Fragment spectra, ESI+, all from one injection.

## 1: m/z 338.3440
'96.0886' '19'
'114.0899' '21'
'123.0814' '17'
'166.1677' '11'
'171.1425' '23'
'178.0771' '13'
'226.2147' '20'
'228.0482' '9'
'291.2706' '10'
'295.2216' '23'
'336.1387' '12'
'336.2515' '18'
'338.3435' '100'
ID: Tentative composition C22H44NO+. A better scan would help confirm this. Eluted at 571 s.

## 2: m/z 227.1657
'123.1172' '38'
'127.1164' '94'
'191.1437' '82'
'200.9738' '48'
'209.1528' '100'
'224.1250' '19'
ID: Tentative composition C13H23O3+. A better scan would help confirm this. Eluted at 571 s.
Peak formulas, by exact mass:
209.1528 C13H21O2+
191.1437 C13H19O+
123.1172 C9H15+
Ranked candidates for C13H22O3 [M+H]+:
6,6-dimethyl-2,5,10-undecanetrione, CC(=O)CCCC(C)(C)C(=O)CCC(C)=O 0.27
4-(2,2-dimethyl-5-prop-2-enyl-1,3-dioxan-5-yl)butan-2-one, C=CCC1(CCC(C)=O)COC(C)(C)OC1 0.06
prop-2-enyl 4-ethyl-3-hydroxyoct-4-enoate, C=CCOC(=O)CC(O)C(=CCCC)CC 0.04
something else 0.63

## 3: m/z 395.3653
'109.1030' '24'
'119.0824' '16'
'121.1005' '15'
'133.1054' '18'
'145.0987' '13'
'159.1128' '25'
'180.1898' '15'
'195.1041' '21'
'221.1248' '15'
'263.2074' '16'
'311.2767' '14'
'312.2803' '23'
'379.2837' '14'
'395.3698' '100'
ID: Tentative composition C29H47+. A better scan would help confirm this. Some main peaks are unassigned, so the spectrum may be mixed. Eluted at 573 s.

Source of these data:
Sample origin: Homo sapiens
Mass spectrometer: maXis
Preparation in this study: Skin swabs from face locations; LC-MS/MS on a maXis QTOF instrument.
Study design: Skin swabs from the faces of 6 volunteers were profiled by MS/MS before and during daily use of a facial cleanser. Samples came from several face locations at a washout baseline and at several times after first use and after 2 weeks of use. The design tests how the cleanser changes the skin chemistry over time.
Time: day 14, 24 hours after use
Treatment: Colgate facial cleanser
Material: facial skin swab
Title: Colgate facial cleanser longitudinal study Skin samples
